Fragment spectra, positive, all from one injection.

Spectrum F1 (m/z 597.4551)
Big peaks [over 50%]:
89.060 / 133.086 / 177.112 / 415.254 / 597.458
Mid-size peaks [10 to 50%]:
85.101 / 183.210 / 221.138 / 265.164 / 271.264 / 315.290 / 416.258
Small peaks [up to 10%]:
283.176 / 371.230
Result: C31H65O10+; most likely C31H64O10 as [M+H]+. No structure assigned. Likely class: Organooxygen compounds. RT 398 s.
Structure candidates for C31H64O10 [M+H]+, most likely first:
- CCCCCCCCCCCCCOCCOCCOCCOCCOCCOCCOCCOCCOCCO: 0.35
- CCCCCCCCCCC(C)COCCOCCOCCOCCOCCOCCOCCOCCOCCO: 0.04
- CC(C)CCCCCCCCCCOCCOCCOCCOCCOCCOCCOCCOCCOCCO: 0.04
- CCCCCCCC(CCCCC)OCCOCCOCCOCCOCCOCCOCCOCCOCCO: 0.03
- something else: 0.54
Fragment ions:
- 85.101 C6H13+
- 89.060 C4H9O2+
- 133.086 C6H13O3+
- 177.112 C8H17O4+
- 183.210 C13H27+
- 221.138 C10H21O5+
- 265.164 C12H25O6+
- 283.176 C12H27O7+
- 315.290 C19H39O3+
- 415.254 C18H39O10+ (loss of C13H26)
- 597.458 C31H65O10+ (precursor)

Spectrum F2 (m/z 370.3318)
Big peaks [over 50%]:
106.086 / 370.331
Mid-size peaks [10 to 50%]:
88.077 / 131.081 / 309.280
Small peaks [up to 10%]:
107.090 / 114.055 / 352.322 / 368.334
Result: Tentatively the lipid FA 18:1 amide of diethanolamine (C22H43NO3, [M+H]+). RT 398 s.
Fragment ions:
- 106.086 C4H12NO2+
- 114.055 C5H8NO2+
- 352.322 C22H42NO2+ (loss of H2O)
- 370.331 C22H44NO3+ (precursor)

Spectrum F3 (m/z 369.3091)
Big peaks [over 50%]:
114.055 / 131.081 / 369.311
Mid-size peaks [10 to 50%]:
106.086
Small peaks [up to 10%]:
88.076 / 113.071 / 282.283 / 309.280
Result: C21H41N2O3+; most likely C21H40N2O3 as [M+H]+. No structure assigned. RT 399 s.
Structure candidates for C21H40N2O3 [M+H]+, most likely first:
- CCCCCCCCCCCCCCCC(=O)NCCN1CCOC1=O (in silico): 0.19
- something else: 0.81
Fragment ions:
- 88.076 C4H10NO+
- 106.086 C4H12NO2+
- 113.071 C5H9N2O+
- 114.055 C5H8NO2+
- 131.081 C5H11N2O2+
- 309.280 C20H37O2+ (loss of CH4N2O)
- 369.311 C21H41N2O3+ (precursor)

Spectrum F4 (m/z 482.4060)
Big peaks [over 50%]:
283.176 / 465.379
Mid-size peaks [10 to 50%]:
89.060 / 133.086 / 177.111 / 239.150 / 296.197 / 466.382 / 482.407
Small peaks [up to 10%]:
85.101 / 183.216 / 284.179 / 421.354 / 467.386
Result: C25H56NO7+; most likely C25H52O7 as [M+NH4]+. No structure assigned. Likely class: Organooxygen compounds. RT 400 s.
Structure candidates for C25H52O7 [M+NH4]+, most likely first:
- CCCCCCCCCCCCCOCCOCCOCCOCCOCCOCCO: 0.33
- CC(C)CCCCCCCCCCOCCOCCOCCOCCOCCOCCO: 0.15
- something else: 0.52
Fragment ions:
- 85.101 C6H13+
- 239.150 C10H23O6+
- 283.176 C12H27O7+ (loss of C13H29N)
- 465.379 C25H53O7+ (loss of NH3)
- 482.407 C25H56NO7+ (precursor)

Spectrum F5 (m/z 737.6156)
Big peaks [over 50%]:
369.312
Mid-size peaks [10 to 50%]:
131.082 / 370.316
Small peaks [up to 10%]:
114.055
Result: Ion formula probably C42H81N4O6+. RT 403 s.
Fragment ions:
- 114.055 C5H8NO2+
- 131.082 C5H11N2O2+
- 369.312 C21H41N2O3+

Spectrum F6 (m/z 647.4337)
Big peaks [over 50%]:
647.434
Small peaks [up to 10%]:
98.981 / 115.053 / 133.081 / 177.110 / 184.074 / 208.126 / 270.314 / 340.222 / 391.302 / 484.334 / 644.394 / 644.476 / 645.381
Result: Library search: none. No formula scored well. RT 404 s.

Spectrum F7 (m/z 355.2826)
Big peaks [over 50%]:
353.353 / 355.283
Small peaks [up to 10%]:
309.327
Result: Ion formula probably C21H39O4+. This scan alone may not settle the call. RT 404 s.

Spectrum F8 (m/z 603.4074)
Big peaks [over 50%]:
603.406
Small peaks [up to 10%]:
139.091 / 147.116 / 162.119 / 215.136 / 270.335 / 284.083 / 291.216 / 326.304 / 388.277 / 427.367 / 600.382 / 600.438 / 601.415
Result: Ion formula probably C30H60NaO10+. This ion alone may not settle the call. RT 404 s.

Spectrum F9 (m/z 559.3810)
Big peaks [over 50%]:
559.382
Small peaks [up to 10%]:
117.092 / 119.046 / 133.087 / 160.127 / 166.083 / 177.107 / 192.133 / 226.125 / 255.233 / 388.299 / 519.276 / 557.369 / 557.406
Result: Ion formula probably C28H56NaO9+. This scan alone may not settle the call. RT 405 s.

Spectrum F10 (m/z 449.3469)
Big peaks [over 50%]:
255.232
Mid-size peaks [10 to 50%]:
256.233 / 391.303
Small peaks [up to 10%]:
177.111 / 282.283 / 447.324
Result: Ion formula probably C24H49O7+. RT 407 s.
Structure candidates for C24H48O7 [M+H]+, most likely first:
- CCCCCCCCCCCCCC(=O)OCCOCCOCCOCCOCCO: 0.17
- something else: 0.83
Fragment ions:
- 255.232 C16H31O2+ (loss of C8H18O5)

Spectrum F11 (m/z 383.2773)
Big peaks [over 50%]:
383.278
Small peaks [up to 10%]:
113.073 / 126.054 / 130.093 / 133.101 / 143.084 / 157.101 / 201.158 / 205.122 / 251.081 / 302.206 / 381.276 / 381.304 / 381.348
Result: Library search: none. No formula scored well. By mass alone: 157.101 C12H13+, 133.101 C10H13+. RT 408 s.

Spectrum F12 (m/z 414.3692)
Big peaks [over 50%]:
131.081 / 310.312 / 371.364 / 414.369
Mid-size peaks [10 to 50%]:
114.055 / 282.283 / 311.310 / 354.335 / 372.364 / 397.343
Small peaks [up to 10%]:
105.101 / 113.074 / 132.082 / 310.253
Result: The ion is C23H48N3O3+. This scan alone may not settle the call. RT 409 s.
Structure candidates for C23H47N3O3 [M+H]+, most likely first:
- N-[2-[carbamoyl(2-hydroxyethyl)amino]ethyl]octadecanamide, CCCCCCCCCCCCCCCCCC(=O)NCCN(CCO)C(N)=O: 0.11
- something else: 0.89
Fragment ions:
- 105.101 C4H13N2O+
- 114.055 C5H8NO2+
- 131.081 C5H11N2O2+
- 354.335 C22H44NO2+ (loss of CH4N2O)
- 371.364 C22H47N2O2+ (loss of HNCO)
- 397.343 C23H45N2O3+ (loss of NH3)
- 414.369 C23H48N3O3+ (precursor)

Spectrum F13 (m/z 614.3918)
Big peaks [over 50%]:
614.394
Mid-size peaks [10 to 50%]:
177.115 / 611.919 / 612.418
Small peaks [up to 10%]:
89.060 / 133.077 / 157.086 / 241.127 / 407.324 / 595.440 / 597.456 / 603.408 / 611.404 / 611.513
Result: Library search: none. No formula scored well. By mass alone: 157.086 C8H13O3+, 89.060 C4H9O2+. RT 411 s.

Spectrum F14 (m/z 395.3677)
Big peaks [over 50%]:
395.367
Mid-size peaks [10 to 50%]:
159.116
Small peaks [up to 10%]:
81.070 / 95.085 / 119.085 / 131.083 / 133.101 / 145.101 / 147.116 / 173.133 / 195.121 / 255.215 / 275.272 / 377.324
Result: Ion formula probably C29H47+. RT 411 s.
Structure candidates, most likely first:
- Ikshusterol, CCC(CCC(C)C1CCC2C3C(O)C=C4CC(O)CCC4(C)C3CCC12C)C(C)C as [M+H-2H2O]+: 0.19
- Stigmast-4-ene-3,6-diol, CCC(CCC(C)C1CCC2C3CC(O)C4=CC(O)CCC4(C)C3CCC12C)C(C)C as [M+H-2H2O]+: 0.04
- CCC(CCC(C)C1CCC2C3C=CC4=CC=CCC4(C)C3CCC12C)C(C)C as [M+H]+: 0.04
- something else: 0.73
Fragment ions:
- 81.070 C6H9+
- 95.085 C7H11+
- 119.085 C9H11+
- 133.101 C10H13+
- 145.101 C11H13+
- 147.116 C11H15+
- 159.116 C12H15+
- 275.272 C20H35+ (loss of C9H12)
- 395.367 C29H47+ (precursor)

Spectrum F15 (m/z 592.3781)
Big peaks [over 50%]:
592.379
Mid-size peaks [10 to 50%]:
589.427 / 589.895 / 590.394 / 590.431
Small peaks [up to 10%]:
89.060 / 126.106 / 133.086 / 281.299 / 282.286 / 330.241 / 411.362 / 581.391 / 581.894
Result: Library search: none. No formula scored well. By mass alone: 133.086 C6H13O3+, 89.060 C4H9O2+. RT 411 s.

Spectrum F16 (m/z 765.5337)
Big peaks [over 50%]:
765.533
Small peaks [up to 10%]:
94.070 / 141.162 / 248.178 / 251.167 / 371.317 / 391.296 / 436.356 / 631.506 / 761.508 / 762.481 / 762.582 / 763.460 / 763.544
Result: Ion formula probably C38H78NaO13+. This ion alone may not settle the call. RT 412 s.

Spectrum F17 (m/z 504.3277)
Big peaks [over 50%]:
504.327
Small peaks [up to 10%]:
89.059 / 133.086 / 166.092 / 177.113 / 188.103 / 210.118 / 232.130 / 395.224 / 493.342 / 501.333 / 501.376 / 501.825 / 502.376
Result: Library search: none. No formula scored well. By mass alone: 133.086 C6H13O3+, 89.059 C4H9O2+. RT 415 s.

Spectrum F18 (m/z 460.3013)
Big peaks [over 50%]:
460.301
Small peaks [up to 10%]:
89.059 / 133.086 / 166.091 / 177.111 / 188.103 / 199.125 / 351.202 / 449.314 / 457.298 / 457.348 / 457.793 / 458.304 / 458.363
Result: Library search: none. No formula scored well. By mass alone: 133.086 C6H13O3+, 89.059 C4H9O2+. RT 416 s.

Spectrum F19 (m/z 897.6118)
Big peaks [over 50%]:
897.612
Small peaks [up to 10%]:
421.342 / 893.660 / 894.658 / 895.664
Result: Ion formula probably C44H90NaO16+. This ion alone may not settle the call. RT 417 s.

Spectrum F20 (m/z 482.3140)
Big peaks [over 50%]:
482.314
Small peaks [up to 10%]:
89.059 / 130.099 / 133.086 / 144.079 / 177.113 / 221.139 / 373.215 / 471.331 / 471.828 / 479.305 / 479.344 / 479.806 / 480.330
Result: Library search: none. No formula scored well. By mass alone: 133.086 C6H13O3+, 89.059 C4H9O2+. RT 417 s.

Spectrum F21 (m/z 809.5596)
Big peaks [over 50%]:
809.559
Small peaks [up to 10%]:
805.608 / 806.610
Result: Ion formula probably C40H82NaO14+. This ion alone may not settle the call. RT 418 s.

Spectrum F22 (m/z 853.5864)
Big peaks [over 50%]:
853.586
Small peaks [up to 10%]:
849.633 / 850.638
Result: Ion formula probably C42H86NaO15+. This ion alone may not settle the call. RT 418 s.

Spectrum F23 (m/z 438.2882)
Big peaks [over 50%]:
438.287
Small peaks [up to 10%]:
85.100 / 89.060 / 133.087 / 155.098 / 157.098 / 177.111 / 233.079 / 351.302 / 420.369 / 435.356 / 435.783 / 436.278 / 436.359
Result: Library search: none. No formula scored well. By mass alone: 89.060 C4H9O2+. RT 419 s.

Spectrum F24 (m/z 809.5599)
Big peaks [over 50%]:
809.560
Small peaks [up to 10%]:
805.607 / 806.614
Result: Ion formula probably C40H82NaO14+. This ion alone may not settle the call. RT 419 s.

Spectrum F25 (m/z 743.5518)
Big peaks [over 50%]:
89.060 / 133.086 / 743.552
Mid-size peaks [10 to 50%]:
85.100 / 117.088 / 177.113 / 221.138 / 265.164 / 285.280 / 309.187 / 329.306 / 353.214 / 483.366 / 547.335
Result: Ion formula probably C38H79O13+. This scan alone may not settle the call. RT 419 s.
Structure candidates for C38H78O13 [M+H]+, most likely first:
- CCCCCCCCCCCCCCOCCOCCOCCOCCOCCOCCOCCOCCOCCOCCOCCOCCO: 0.14
- something else: 0.86
Fragment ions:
- 89.060 C4H9O2+
- 133.086 C6H13O3+
- 221.138 C10H21O5+
- 265.164 C12H25O6+
- 743.552 C38H79O13+ (precursor)

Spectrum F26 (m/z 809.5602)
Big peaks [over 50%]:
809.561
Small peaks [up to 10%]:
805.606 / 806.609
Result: Ion formula probably C40H82NaO14+. This ion alone may not settle the call. RT 420 s.

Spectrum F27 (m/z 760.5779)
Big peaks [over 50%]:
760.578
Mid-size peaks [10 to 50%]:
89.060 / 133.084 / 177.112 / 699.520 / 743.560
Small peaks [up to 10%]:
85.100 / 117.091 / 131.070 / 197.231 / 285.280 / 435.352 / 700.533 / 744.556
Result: Ion formula probably C38H82NO13+. This scan alone may not settle the call. RT 420 s.

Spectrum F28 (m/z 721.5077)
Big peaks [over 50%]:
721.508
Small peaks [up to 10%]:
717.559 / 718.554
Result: The ion is C36H74NaO12+. This ion alone may not settle the call. RT 421 s.

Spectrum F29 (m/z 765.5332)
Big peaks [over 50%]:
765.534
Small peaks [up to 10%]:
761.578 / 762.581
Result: Ion formula probably C38H78NaO13+. This ion alone may not settle the call. RT 421 s.
